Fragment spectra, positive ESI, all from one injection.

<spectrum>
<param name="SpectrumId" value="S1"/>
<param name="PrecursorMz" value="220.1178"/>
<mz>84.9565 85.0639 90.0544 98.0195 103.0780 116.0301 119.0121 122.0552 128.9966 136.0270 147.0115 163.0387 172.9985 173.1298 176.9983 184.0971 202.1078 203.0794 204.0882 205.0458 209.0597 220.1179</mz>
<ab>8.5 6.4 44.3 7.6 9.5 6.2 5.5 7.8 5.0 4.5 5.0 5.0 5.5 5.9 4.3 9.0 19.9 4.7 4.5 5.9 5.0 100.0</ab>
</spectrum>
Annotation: Tentatively pantothenic acid, CC(C)(CO)C(O)C(=O)NCCC(=O)O (C9H17NO5, [M+H]+). Elutes at 78 s.

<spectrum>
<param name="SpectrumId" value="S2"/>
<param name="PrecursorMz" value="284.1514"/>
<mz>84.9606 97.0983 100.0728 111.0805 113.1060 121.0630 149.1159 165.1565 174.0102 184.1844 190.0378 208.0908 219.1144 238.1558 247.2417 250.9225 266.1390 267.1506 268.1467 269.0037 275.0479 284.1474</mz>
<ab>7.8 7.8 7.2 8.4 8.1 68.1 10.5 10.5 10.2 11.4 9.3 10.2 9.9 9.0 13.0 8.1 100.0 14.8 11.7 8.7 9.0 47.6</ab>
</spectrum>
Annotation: By mass alone: 111.0805 C7H11O+. No confident formula. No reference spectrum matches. Elutes at 92 s.

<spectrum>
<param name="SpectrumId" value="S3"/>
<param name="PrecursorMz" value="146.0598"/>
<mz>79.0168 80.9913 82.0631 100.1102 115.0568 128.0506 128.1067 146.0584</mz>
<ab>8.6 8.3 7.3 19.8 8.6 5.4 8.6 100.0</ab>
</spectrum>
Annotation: Tentative composition C9H8NO+. Elutes at 79 s.

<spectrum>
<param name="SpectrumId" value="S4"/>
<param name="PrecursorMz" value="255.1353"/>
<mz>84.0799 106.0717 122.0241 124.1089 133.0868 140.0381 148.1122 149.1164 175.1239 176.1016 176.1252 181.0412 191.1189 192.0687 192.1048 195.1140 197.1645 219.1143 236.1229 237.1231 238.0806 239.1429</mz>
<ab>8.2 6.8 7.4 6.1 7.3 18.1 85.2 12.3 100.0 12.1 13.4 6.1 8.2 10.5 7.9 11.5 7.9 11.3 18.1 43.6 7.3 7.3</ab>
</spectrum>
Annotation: Precursor loses H2O to 237.1231, 2 H2O to 219.1143, C2H4O2 to 195.1140. By mass alone: 148.1122 C10H14N+. No confident formula. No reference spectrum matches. Elutes at 118 s.

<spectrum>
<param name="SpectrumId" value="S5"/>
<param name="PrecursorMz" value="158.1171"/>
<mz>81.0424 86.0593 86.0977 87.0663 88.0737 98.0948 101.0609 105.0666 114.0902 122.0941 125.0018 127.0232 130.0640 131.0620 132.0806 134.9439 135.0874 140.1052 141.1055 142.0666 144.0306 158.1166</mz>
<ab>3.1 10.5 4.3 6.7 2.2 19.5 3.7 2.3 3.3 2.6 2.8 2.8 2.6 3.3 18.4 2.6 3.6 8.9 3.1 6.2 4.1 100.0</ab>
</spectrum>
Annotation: Tentative composition C8H16NO2+. A better scan would help confirm this. Elutes at 120 s.

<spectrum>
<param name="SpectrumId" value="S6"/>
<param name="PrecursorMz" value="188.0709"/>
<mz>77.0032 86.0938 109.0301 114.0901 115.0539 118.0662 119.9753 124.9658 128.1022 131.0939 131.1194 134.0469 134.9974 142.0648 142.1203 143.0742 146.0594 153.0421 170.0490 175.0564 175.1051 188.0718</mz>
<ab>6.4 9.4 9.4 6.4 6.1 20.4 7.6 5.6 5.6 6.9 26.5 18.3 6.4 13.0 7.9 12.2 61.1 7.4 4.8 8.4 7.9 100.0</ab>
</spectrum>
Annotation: Precursor loses C2H2O to 146.0594, CH2O2 to 142.0648. By mass alone: 142.0648 C10H8N+, 115.0539 C9H7+. No confident formula. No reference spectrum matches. Elutes at 115 s.

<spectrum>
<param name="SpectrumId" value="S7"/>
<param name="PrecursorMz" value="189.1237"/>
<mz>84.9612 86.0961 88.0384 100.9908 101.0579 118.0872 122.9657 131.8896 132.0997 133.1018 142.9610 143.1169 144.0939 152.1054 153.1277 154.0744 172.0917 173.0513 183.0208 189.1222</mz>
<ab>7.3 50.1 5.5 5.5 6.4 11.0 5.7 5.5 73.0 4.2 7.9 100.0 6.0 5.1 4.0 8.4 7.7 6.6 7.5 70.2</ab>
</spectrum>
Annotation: Likely Gly-Leu, CC(C)CC(NC(=O)CN)C(=O)O or a close isomer (C8H16N2O3, [M+H]+). A better scan would help confirm this. Estimated probability 0.76. Elutes at 70 s.
Fragment ions: 86.0961: C5H12N+; 88.0384: C3H6NO2+; 143.1169: C7H15N2O+; 189.1222: precursor
Chance of each structure for C8H16N2O3 [M+H]+: Gly-Leu, CC(C)CC(NC(=O)CN)C(=O)O: 0.76; Gly-Ile, CCC(C)C(NC(=O)CN)C(=O)O: 0.03; other: 0.21

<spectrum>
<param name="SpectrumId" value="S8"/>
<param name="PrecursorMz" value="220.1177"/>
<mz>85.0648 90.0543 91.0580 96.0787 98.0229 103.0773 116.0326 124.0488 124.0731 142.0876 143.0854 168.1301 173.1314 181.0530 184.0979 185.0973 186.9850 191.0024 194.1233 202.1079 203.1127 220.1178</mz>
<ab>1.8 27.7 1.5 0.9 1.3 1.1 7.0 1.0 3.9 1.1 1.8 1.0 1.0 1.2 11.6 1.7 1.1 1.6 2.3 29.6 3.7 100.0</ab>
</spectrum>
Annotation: Composition C9H18NO5+; not identified further. A better scan would help confirm this. Elutes at 79 s.

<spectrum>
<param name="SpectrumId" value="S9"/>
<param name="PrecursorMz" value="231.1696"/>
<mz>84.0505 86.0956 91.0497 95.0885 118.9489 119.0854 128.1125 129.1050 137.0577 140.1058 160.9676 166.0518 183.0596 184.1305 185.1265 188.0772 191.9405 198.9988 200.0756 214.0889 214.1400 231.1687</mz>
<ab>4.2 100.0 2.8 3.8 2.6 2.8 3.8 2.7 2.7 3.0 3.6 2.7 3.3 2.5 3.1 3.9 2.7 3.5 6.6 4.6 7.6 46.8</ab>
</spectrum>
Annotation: Likely formula C11H22N2O3 ([M+H]+, ion C11H23N2O3+). Estimated probability 0.78. Elutes at 115 s.
Fragment ions: 86.0956: C5H12N+; 231.1687: precursor

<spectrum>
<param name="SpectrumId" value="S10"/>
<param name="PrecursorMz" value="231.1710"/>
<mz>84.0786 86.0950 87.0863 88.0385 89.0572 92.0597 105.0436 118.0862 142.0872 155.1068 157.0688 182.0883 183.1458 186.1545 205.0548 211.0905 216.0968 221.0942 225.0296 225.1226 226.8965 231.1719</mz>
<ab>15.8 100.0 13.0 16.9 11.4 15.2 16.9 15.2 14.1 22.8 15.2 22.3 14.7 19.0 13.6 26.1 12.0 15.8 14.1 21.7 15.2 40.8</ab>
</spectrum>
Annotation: Composition C11H23N2O3+; not identified further. A better scan would help confirm this. Elutes at 111 s.

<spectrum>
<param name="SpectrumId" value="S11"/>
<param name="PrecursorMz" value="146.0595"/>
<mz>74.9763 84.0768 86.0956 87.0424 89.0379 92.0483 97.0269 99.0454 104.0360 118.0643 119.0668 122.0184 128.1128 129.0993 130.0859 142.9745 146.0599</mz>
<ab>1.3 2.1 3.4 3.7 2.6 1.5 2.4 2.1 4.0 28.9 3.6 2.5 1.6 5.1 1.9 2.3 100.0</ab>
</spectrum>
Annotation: Composition C9H8NO+; not identified further. A better scan would help confirm this. Estimated probability 0.97. Elutes at 120 s.
Fragment ions: 89.0379: C7H5+; 92.0483: C6H6N+; 118.0643: C8H8N+; 146.0599: precursor

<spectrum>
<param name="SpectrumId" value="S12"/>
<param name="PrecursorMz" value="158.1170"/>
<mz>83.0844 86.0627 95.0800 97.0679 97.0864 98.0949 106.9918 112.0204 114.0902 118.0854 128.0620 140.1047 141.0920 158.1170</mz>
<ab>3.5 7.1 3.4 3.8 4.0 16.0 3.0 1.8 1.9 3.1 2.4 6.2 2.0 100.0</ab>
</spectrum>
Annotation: Tentative composition C8H16NO2+. Elutes at 117 s.

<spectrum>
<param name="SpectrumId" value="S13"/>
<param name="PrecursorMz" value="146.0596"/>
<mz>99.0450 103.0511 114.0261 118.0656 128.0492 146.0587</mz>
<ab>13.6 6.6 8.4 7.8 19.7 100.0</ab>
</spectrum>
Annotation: Composition C9H8NO+; not identified further. Elutes at 80 s.

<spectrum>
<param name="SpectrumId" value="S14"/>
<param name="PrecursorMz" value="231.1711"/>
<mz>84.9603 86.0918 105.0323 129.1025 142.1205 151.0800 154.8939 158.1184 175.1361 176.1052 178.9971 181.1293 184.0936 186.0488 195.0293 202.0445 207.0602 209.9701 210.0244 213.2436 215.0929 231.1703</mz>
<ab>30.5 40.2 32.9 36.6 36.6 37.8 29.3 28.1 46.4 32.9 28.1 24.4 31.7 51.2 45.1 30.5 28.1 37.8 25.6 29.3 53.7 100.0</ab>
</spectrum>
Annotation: Composition C11H23N2O3+; not identified further. A better scan would help confirm this. Elutes at 111 s.

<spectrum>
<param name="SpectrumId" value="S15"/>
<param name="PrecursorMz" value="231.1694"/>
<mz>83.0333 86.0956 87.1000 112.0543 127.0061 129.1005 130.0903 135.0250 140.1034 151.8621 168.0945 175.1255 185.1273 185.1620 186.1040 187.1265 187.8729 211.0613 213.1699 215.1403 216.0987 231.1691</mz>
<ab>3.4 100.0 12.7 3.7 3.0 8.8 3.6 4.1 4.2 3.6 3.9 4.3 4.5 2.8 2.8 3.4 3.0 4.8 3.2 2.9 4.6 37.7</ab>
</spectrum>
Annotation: Likely formula C11H22N2O3 ([M+H]+, ion C11H23N2O3+). Class: Carboxylic acids and derivatives. A better scan would help confirm this. Estimated probability 0.90. Elutes at 118 s.
Fragment ions: 86.0956: C5H12N+; 185.1273: C9H17N2O2+; 231.1691: precursor
Chance of each structure for C11H22N2O3 [M+H]+: CCCCNCC(=O)NC(C(=O)O)C(C)C: 0.27; Leucylvaline, CC(C)CC(N)C(=O)NC(C(=O)O)C(C)C: 0.10; H-Ile-Val-OH, CCC(C)C(N)C(=O)NC(C(=O)O)C(C)C: 0.06; Valylleucine, CC(C)CC(NC(=O)C(N)C(C)C)C(=O)O: 0.03; other: 0.54

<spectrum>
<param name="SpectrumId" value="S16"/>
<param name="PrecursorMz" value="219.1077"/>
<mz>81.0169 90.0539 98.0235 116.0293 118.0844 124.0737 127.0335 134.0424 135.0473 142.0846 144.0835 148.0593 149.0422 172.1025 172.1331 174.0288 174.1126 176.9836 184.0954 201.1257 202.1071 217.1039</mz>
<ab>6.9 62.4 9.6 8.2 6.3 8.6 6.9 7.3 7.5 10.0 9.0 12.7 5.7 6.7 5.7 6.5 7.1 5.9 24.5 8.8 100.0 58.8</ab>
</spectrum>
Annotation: By mass alone: 98.0235 C4H4NO2+. No confident formula. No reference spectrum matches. Elutes at 95 s.

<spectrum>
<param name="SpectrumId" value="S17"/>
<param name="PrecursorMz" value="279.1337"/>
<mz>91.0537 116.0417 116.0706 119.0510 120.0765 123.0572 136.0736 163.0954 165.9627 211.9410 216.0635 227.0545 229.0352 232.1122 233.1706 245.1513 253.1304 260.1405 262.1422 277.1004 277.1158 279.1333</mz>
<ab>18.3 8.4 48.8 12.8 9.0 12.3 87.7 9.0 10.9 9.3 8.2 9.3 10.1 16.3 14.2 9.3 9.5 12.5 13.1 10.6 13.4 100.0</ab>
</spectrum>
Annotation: [M+H]+ of C14H18N2O4; a weak lead is tyrosyl-proline, NC(Cc1ccc(O)cc1)C(=O)N1CCCC1C(=O)O or something close to it. Class: Carboxylic acids and derivatives. Estimated probability 0.58. Elutes at 120 s.
Fragment ions: 91.0537: C7H7+; 116.0706: C5H10NO2+; 163.0954: C7H15O4+; 253.1304: C13H19NO4+•; 279.1333: precursor
Chance of each structure for C14H18N2O4 [M+H]+: tyrosyl-proline, NC(Cc1ccc(O)cc1)C(=O)N1CCCC1C(=O)O: 0.23; other: 0.77

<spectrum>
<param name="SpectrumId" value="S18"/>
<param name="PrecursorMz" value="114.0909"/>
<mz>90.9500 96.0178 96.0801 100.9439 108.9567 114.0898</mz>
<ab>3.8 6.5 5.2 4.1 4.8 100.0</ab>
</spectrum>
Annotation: Tentative composition C6H12NO+. A better scan would help confirm this. Elutes at 120 s.

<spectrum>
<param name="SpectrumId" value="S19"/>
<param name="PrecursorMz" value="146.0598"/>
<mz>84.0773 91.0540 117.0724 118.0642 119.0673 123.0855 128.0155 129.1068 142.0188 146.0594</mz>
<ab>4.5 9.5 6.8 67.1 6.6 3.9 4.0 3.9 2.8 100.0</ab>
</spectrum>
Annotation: Composition C9H8NO+; not identified further. Class: Indoles and derivatives. A better scan would help confirm this. Estimated probability 0.98. Elutes at 121 s.
Fragment ions: 91.0540: C7H7+; 118.0642: C8H8N+; 146.0594: precursor

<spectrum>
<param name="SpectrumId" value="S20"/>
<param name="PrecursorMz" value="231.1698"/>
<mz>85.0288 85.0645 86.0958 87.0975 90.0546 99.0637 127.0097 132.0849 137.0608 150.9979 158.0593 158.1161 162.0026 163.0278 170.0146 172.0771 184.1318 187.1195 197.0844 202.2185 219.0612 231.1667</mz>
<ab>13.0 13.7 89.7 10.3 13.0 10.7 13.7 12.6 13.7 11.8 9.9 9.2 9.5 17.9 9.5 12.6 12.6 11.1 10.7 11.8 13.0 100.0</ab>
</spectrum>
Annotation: By mass alone: 90.0546 C3H8NO2+, 86.0958 C5H12N+, 85.0645 C5H9O+, 85.0288 C4H5O2+. Often a marker: 86.0958 (leucine or isoleucine immonium); isomers are possible. No confident formula. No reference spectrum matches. Elutes at 112 s.

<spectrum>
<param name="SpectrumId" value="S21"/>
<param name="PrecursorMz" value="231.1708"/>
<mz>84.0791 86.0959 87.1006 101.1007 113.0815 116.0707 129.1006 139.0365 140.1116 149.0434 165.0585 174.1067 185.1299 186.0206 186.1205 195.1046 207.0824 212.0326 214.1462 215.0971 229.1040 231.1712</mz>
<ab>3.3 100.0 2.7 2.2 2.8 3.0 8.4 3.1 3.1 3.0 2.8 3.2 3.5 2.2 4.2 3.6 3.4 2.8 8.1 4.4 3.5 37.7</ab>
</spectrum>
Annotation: Likely formula C11H22N2O3 ([M+H]+, ion C11H23N2O3+). Class: Carboxylic acids and derivatives. Estimated probability 0.88. Elutes at 117 s.
Fragment ions: 86.0959: C5H12N+; 231.1712: precursor

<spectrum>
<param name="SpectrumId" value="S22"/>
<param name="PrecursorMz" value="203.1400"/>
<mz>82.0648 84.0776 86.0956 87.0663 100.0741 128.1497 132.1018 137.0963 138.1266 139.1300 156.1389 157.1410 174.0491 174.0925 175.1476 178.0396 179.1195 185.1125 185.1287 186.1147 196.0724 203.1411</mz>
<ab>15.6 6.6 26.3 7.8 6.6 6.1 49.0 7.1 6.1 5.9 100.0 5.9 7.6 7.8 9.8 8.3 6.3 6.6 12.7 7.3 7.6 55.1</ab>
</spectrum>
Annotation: Precursor loses H2O to 185.1287. By mass alone: 137.0963 C9H13O+, 132.1018 C6H14NO2+, 86.0956 C5H12N+, 82.0648 C5H8N+. Often a marker: 86.0956 (leucine or isoleucine immonium); isomers are possible. No confident formula. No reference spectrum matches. Elutes at 70 s.

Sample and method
Organism or sample type: Homo sapiens
MS platform: maXis
Study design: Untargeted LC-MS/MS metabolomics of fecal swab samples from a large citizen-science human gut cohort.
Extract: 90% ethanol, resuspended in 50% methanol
Material: feces
Data set: AmericanGut3K dataset
